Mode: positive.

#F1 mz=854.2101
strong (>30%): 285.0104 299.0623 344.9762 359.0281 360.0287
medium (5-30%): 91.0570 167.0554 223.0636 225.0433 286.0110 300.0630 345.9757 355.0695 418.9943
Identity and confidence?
Likely siloxane background ion. A better scan would help confirm this. tR 16.4 min.

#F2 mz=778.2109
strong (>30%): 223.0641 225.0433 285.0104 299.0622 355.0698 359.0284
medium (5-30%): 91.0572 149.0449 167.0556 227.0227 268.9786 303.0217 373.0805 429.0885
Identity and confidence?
Likely siloxane background ion. tR 16.4 min.

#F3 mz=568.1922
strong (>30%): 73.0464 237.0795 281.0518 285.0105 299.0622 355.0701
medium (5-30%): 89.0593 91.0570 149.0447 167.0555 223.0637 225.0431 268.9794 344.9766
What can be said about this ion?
Not annotated. tR 16.5 min.

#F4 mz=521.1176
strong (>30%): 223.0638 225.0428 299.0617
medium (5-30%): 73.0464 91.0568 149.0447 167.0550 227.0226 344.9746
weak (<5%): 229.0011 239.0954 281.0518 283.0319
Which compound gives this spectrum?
Likely siloxane background ion. tR 16.5 min.

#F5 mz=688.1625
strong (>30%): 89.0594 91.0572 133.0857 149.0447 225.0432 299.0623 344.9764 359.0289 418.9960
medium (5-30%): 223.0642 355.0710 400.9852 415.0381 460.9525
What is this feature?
No confident match or formula. tR 16.7 min.

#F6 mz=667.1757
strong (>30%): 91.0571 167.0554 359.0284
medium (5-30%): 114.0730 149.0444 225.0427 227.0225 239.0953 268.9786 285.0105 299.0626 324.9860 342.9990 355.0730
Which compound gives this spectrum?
Likely siloxane background ion. tR 16.8 min.

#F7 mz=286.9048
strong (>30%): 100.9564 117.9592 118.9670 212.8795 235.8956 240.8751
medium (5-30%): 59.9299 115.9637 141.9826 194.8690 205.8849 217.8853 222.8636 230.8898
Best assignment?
Likely inorganic or metal-containing ion. tR 16.9 min.

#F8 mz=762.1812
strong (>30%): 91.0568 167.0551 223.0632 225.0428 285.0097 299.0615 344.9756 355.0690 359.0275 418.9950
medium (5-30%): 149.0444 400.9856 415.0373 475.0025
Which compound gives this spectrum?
Likely siloxane background ion. tR 16.9 min.

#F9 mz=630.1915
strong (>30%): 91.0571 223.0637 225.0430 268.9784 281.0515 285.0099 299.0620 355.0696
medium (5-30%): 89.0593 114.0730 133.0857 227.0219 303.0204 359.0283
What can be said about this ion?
No confident match or formula. tR 16.9 min.

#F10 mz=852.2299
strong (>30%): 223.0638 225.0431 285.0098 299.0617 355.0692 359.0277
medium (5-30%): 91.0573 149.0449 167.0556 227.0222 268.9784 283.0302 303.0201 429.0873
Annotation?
Likely siloxane background ion. tR 16.9 min.

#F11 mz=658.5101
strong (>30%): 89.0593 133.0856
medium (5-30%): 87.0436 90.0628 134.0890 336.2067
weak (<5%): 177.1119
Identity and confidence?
C33H72NO11+; most likely C33H68O11 as [M+NH4]+. No structure assigned. tR 17.0 min.
Fragment ions: m/z 87.0436 C4H7O2+; m/z 89.0593 C4H9O2+; m/z 133.0856 C6H13O3+; m/z 177.1119 C8H17O4+
Possible structures for C33H68O11 [M+NH4]+ (probability): 11% C13-Alcohol-10-ethoxylate, CCCCCCCCCCCCCOCCOCCOCCOCCOCCOCCOCCOCCOCCOCCO; 11% CCCCCCCCCCCC(C)OCCOCCOCCOCCOCCOCCOCCOCCOCCOCCO; 5% CC(C)CCCCCCCCCCOCCOCCOCCOCCOCCOCCOCCOCCOCCOCCO; 73% something else

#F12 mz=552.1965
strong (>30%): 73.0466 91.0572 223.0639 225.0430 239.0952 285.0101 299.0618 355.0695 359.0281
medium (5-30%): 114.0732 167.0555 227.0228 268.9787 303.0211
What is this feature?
Likely siloxane background ion. tR 17.2 min.

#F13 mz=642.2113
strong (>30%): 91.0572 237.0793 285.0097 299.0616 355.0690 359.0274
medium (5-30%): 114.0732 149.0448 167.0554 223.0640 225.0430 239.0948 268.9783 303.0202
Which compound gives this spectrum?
Likely siloxane background ion. tR 17.2 min.

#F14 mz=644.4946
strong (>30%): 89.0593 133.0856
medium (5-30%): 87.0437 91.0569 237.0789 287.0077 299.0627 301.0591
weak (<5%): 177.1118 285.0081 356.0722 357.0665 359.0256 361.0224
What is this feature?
Not annotated. tR 17.2 min.

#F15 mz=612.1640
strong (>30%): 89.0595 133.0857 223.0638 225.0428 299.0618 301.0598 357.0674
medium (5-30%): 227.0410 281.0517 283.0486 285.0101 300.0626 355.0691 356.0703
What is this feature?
No annotation. tR 17.2 min.

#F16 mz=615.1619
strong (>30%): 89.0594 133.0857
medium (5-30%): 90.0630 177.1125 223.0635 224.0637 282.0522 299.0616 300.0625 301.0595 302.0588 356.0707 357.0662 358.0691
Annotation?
No annotation. tR 17.2 min.

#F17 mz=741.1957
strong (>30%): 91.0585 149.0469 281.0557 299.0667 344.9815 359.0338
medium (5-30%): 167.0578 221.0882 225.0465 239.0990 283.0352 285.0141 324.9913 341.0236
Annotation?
Likely siloxane background ion. tR 17.4 min.

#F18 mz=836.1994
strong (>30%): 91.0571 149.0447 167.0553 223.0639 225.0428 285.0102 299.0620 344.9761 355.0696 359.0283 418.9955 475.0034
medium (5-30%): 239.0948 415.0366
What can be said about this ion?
Likely siloxane background ion. tR 17.6 min.

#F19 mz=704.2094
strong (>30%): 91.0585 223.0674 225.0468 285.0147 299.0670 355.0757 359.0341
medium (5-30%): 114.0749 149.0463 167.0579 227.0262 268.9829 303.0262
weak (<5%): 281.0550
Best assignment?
Likely siloxane background ion. tR 17.6 min.

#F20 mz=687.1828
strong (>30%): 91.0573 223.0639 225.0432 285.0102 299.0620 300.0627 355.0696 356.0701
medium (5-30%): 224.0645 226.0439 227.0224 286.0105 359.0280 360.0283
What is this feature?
Likely siloxane background ion. tR 17.9 min.

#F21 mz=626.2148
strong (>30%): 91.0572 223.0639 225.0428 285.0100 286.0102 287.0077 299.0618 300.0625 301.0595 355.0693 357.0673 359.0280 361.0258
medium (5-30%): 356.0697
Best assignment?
Likely siloxane background ion. tR 18.0 min.

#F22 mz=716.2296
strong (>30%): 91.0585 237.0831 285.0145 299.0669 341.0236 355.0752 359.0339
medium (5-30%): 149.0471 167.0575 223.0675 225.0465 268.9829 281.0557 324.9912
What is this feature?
Likely siloxane background ion. tR 18.0 min.

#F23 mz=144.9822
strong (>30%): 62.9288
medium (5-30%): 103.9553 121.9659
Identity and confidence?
Likely inorganic or metal-containing ion. tR 18.4 min.

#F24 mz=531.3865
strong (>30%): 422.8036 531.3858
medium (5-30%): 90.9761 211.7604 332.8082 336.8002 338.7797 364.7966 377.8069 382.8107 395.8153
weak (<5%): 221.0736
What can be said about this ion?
Ion formula probably C27H56NaO8+. This ion alone may not settle the call. tR 18.5 min.

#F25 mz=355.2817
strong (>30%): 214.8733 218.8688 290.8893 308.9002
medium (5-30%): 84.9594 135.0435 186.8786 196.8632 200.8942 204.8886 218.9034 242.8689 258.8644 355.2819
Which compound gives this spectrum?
Likely siloxane background ion. A better scan would help confirm this. tR 18.5 min.

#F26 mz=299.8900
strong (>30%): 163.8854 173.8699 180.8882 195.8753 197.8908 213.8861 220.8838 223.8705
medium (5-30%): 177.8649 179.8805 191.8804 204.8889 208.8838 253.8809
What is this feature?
Likely inorganic or metal-containing ion. tR 18.5 min.

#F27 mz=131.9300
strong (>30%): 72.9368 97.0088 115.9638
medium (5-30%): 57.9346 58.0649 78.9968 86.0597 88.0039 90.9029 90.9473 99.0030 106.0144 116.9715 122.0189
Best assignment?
Likely inorganic or metal-containing ion. tR 18.6 min.

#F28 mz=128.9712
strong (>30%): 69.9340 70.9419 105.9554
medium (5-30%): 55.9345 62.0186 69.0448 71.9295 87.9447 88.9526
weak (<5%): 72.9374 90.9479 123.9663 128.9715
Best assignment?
Likely inorganic or metal-containing ion. tR 18.7 min.

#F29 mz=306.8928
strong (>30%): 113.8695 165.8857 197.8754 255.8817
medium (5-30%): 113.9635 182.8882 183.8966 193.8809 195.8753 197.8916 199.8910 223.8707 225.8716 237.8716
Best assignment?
Likely inorganic or metal-containing ion. tR 18.7 min.

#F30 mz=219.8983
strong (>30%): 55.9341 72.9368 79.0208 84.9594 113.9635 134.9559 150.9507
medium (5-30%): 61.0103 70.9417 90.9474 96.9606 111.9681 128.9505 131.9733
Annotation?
Likely inorganic or metal-containing ion. tR 18.7 min.

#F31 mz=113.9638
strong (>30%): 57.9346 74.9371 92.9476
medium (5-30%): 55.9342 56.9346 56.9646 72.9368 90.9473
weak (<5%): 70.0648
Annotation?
Likely inorganic or metal-containing ion. tR 19.2 min.

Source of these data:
Method: Orbitrap ID-X, LC-MS/MS
Run type: blank
Data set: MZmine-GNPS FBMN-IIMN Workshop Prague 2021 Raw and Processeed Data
